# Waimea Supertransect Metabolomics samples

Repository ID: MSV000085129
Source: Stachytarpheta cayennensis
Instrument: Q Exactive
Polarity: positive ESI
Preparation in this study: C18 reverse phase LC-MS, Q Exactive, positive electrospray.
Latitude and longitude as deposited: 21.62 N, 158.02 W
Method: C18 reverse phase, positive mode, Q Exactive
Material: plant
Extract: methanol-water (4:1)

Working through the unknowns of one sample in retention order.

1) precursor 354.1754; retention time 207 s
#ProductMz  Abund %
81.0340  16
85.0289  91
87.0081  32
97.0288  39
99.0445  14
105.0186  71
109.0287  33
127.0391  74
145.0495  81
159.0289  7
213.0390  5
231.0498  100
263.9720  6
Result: Ion C14H28NO9+, likely [M+NH4]+ of C14H24O9; structure open.
Possible structures for C14H24O9 [M+NH4]+ (probability): CC(C)CCOC1OC(COC(=O)CC(=O)O)C(O)C(O)C1O (in silico) 0.07 | CCCCCOC1OC(COC(=O)CC(=O)O)C(O)C(O)C1O (in silico) 0.05 | something else 0.88
Peak assignments: 159.0289: C6H7O5+ | 145.0495: C6H9O4+ | 127.0391: C6H7O3+ | 109.0287: C6H5O2+ | 105.0186: C3H5O4+ | 99.0445: C5H7O2+ | 97.0288: C5H5O2+ | 87.0081: C3H3O3+ | 85.0289: C4H5O2+ | 81.0340: C5H5O+

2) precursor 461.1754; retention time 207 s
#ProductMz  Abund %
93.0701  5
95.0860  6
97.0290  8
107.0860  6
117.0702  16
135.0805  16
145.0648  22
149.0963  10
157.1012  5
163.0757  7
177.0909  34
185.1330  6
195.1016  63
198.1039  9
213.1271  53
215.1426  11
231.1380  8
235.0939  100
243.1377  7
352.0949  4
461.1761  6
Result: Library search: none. Formula: undetermined. Fragments with one fitting formula: 157.1012 C12H13+, 149.0963 C10H13O+, 135.0805 C9H11O+, 117.0702 C9H9+, 107.0860 C8H11+, 97.0290 C5H5O2+, 95.0860 C7H11+.

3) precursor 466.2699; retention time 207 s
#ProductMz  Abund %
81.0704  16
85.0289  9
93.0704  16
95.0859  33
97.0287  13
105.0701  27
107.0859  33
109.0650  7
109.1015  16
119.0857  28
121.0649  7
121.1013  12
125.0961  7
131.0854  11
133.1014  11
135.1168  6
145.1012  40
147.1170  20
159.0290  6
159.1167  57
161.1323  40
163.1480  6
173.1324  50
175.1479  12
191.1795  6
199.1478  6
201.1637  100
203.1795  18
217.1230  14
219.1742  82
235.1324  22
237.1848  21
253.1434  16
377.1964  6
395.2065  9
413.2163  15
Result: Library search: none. Ranked ion formulas (unconfirmed): C27H36N3O4+ 0.70. Top candidate: [M+H]+ of C27H35N3O4. If C27H36N3O4+: peaks explained: 253.1434 C14H21O4+, 237.1848 C15H25O2+, 235.1324 C14H19O3+, 219.1742 C15H23O+, 217.1230 C14H17O2+, 203.1795 C15H23+, 201.1637 C15H21+, 199.1478 C15H19+, 191.1795 C14H23+, 175.1479 C13H19+, 173.1324 C13H17+, 163.1480 C12H19+, 161.1323 C12H17+, 159.1167 C12H15+, 147.1170 C11H15+, 145.1012 C11H13+, 135.1168 C10H15+, 133.1014 C10H13+, 131.0854 C10H11+, 125.0961 C8H13O+, 121.1013 C9H13+, 121.0649 C8H9O+, 119.0857 C9H11+, 109.1015 C8H13+, 109.0650 C7H9O+, 107.0859 C8H11+, 105.0701 C8H9+, 97.0287 C5H5O2+, 95.0859 C7H11+, 93.0704 C7H9+, 85.0289 C4H5O2+, 81.0704 C6H9+.

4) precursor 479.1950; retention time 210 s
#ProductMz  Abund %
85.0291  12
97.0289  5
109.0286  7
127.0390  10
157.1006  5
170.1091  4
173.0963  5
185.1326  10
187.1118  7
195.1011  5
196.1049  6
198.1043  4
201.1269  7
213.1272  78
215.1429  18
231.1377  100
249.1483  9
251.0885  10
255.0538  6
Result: Ion C20H32NO12+, likely [M+NH4]+ of C20H28O12; structure open. The selected precursor is its M+1 isotope peak.

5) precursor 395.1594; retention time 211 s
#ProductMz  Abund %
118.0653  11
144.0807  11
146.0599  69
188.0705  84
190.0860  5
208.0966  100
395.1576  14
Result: Ion C22H23N2O5+, likely [M+H]+ of C22H22N2O5; structure open.
Peak assignments: 395.1576: C22H23N2O5+ precursor | 208.0966: C11H14NO3+ | 190.0860: C11H12NO2+ | 188.0705: C11H10NO2+ | 146.0599: C9H8NO+ | 144.0807: C10H10N+ | 118.0653: C8H8N+

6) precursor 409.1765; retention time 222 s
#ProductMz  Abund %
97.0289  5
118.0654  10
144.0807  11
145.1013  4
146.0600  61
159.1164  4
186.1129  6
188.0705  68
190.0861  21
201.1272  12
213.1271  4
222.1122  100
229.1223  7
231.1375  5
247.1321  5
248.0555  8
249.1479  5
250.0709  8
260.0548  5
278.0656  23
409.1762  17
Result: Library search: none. Formula: undetermined. Fragments with one fitting formula: 144.0807 C10H10N+, 118.0654 C8H8N+.

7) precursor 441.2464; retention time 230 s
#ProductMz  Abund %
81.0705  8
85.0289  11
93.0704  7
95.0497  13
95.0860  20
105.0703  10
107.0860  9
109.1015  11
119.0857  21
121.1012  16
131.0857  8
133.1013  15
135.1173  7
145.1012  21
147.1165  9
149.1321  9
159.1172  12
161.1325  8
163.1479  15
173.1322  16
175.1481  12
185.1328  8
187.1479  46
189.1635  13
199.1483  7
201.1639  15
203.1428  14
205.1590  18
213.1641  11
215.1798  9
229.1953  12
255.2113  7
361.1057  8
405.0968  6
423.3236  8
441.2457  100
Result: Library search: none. Ranked ion formulas (unconfirmed): C23H37O8+ 0.30. Fragments with one fitting formula: 173.1322 C13H17+, 163.1479 C12H19+, 161.1325 C12H17+, 159.1172 C12H15+, 149.1321 C11H17+, 147.1165 C11H15+, 145.1012 C11H13+, 135.1173 C10H15+, 133.1013 C10H13+, 131.0857 C10H11+, 121.1012 C9H13+, 119.0857 C9H11+, 109.1015 C8H13+, 107.0860 C8H11+, 105.0703 C8H9+, 95.0860 C7H11+, 95.0497 C6H7O+, 93.0704 C7H9+, 85.0289 C4H5O2+, 81.0705 C6H9+.

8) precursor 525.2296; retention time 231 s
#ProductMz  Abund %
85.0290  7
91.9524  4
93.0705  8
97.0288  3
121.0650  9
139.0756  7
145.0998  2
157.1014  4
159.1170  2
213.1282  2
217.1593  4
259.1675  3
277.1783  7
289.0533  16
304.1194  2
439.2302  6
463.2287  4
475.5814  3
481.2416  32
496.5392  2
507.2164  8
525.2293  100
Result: Ion formula probably C24H38NaO11+.
Peak assignments: 525.2293: C24H38NaO11+ precursor | 481.2416: C23H38NaO9+ (CO2 lost) | 439.2302: C21H36NaO8+ (C3H2O3 lost) | 289.0533: C9H14NaO9+ | 277.1783: C15H26NaO3+ | 259.1675: C15H24NaO2+ | 217.1593: C15H21O+ | 213.1282: C15H17O+ | 159.1170: C12H15+ | 157.1014: C12H13+ | 139.0756: C8H11O2+ | 121.0650: C8H9O+ | 97.0288: C5H5O2+ | 93.0705: C7H9+ | 85.0290: C4H5O2+

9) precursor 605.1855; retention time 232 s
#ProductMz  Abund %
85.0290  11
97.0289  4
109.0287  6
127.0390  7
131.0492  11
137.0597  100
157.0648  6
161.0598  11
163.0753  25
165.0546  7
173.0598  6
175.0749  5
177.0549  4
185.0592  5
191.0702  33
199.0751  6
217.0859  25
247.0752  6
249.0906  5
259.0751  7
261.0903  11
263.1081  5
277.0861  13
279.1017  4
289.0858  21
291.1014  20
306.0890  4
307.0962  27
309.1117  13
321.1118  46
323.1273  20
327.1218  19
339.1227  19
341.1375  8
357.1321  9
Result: Ion C29H33O14+, likely [M+H]+ of C29H32O14; structure open.
Peak assignments: 339.1227: C20H19O5+ | 323.1273: C20H19O4+ | 321.1118: C20H17O4+ | 309.1117: C19H17O4+ | 307.0962: C19H15O4+ | 291.1014: C19H15O3+ | 289.0858: C19H13O3+ | 279.1017: C18H15O3+ | 277.0861: C18H13O3+ | 261.0903: C18H13O2+ | 259.0751: C18H11O2+ | 249.0906: C17H13O2+ | 247.0752: C17H11O2+ | 217.0859: C13H13O3+ | 199.0751: C13H11O2+ | 191.0702: C11H11O3+ | 185.0592: C12H9O2+ | 177.0549: C10H9O3+ | 175.0749: C11H11O2+ | 173.0598: C11H9O2+ | 165.0546: C9H9O3+ | 163.0753: C10H11O2+ | 161.0598: C10H9O2+ | 157.0648: C11H9O+ | 137.0597: C8H9O2+ | 131.0492: C9H7O+ | 127.0390: C6H7O3+ | 109.0287: C6H5O2+ | 97.0289: C5H5O2+ | 85.0290: C4H5O2+

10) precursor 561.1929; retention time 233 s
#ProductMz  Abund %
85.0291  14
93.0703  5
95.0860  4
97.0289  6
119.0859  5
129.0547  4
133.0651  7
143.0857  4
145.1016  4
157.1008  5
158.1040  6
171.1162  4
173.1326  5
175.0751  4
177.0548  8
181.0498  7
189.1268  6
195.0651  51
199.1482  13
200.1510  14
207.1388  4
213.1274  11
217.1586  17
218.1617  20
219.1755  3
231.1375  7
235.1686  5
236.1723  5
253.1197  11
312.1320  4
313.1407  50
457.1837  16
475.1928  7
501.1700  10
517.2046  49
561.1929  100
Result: Ion C26H34NaO12+, likely [M+Na]+ of C26H34O12; structure open.
Peak assignments: 561.1929: C26H34NaO12+ precursor | 517.2046: C25H34NaO10+ (CO2 lost) | 475.1928: C23H32NaO9+ (C3H2O3 lost) | 457.1837: C23H30NaO8+ | 313.1407: C17H22NaO4+ | 253.1197: C15H18NaO2+ | 235.1686: C15H23O2+ | 231.1375: C15H19O2+ | 219.1755: C15H23O+ | 217.1586: C15H21O+ | 213.1274: C15H17O+ | 207.1388: C13H19O2+ | 199.1482: C15H19+ | 195.0651: C10H11O4+ | 189.1268: C13H17O+ | 181.0498: C9H9O4+ | 177.0548: C10H9O3+ | 175.0751: C11H11O2+ | 173.1326: C13H17+ | 171.1162: C13H15+ | 157.1008: C12H13+ | 145.1016: C11H13+ | 143.0857: C11H11+ | 133.0651: C9H9O+ | 129.0547: C6H9O3+ | 119.0859: C9H11+ | 97.0289: C5H5O2+ | 95.0860: C7H11+ | 93.0703: C7H9+ | 85.0291: C4H5O2+

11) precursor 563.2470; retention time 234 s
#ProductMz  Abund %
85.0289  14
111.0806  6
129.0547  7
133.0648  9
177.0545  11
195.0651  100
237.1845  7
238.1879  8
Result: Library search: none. Formula: undetermined. Fragments with one fitting formula: 129.0547 C6H9O3+, 111.0806 C7H11O+, 85.0289 C4H5O2+.

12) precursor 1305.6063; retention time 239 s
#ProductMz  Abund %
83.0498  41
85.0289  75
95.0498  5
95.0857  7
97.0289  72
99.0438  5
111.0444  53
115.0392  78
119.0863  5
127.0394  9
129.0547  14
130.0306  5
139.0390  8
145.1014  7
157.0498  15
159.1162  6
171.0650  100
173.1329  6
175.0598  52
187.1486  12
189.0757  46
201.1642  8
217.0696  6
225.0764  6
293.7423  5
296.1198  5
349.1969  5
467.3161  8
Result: Tentatively CC(=O)OCC1(O)COC(OC2C(O)C(OC3C(OC(=O)C45CCC(C)(C)CC4C4=CCC6C7(C)CC(O)C(OC8OC(CO)C(O)C(O)C8O)C(C)(C(=O)O)C7CCC6(C)C4(C)CC5)OC(C)C(OC(C)=O)C3O)OC(C)C2OC2OCC(O)C(O)C2O)C1O or a related isomer (C62H96O29, [M+H]+).
Peak assignments: 467.3161: C30H43O4+ | 225.0764: C11H13O5+ | 201.1642: C15H21+ | 189.0757: C8H13O5+ | 187.1486: C14H19+ | 175.0598: C7H11O5+ | 173.1329: C13H17+ | 171.0650: C8H11O4+ | 159.1162: C12H15+ | 157.0498: C7H9O4+ | 145.1014: C11H13+ | 139.0390: C7H7O3+ | 129.0547: C6H9O3+ | 127.0394: C6H7O3+ | 119.0863: C9H11+ | 115.0392: C5H7O3+ | 111.0444: C6H7O2+ | 99.0438: C5H7O2+ | 97.0289: C5H5O2+ | 95.0857: C7H11+ | 95.0498: C6H7O+ | 85.0289: C4H5O2+ | 83.0498: C5H7O+

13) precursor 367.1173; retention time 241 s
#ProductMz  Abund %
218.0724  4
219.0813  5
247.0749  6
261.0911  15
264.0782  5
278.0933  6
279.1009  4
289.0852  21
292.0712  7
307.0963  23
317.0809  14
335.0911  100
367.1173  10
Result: Ion C21H19O6+, likely [M+H]+ of C21H18O6; structure open.
Peak assignments: 367.1173: C21H19O6+ precursor | 335.0911: C20H15O5+ (CH4O lost) | 317.0809: C20H13O4+ (CH6O2 lost) | 307.0963: C19H15O4+ (C2H4O2 lost) | 279.1009: C18H15O3+ (C3H4O3 lost) | 261.0911: C18H13O2+ | 247.0749: C17H11O2+ | 219.0813: C16H11O+

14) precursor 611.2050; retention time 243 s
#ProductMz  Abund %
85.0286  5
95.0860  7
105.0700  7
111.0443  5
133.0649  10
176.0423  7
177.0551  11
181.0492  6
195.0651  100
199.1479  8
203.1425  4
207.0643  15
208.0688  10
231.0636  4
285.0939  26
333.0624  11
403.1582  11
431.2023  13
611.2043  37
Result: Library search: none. Formula: undetermined. Fragments with one fitting formula: 105.0700 C8H9+, 95.0860 C7H11+.

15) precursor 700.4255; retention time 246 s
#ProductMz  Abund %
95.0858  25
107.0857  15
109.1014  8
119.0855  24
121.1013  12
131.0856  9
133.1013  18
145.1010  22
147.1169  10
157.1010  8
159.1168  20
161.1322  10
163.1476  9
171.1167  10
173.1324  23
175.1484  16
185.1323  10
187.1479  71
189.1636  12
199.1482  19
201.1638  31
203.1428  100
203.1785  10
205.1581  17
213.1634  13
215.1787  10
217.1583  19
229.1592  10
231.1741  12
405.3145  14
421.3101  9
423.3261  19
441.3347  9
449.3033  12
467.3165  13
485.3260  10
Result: [M+NH4]+ of C36H58O12; probably CC1(C)CCC2(C(=O)OC3OC(CO)C(O)C(O)C3O)CCC3(C)C(=CCC4C5(C)CC(O)C(O)C(CO)(CO)C5CCC43C)C2C1O or a near isomer.
Peak assignments: 231.1741: C16H23O+ | 229.1592: C16H21O+ | 217.1583: C15H21O+ | 215.1787: C16H23+ | 213.1634: C16H21+ | 205.1581: C14H21O+ | 203.1428: C14H19O+ | 201.1638: C15H21+ | 199.1482: C15H19+ | 189.1636: C14H21+ | 187.1479: C14H19+ | 185.1323: C14H17+ | 175.1484: C13H19+ | 173.1324: C13H17+ | 171.1167: C13H15+ | 163.1476: C12H19+ | 161.1322: C12H17+ | 159.1168: C12H15+ | 157.1010: C12H13+ | 147.1169: C11H15+ | 145.1010: C11H13+ | 133.1013: C10H13+ | 131.0856: C10H11+ | 121.1013: C9H13+ | 119.0855: C9H11+ | 109.1014: C8H13+ | 107.0857: C8H11+ | 95.0858: C7H11+
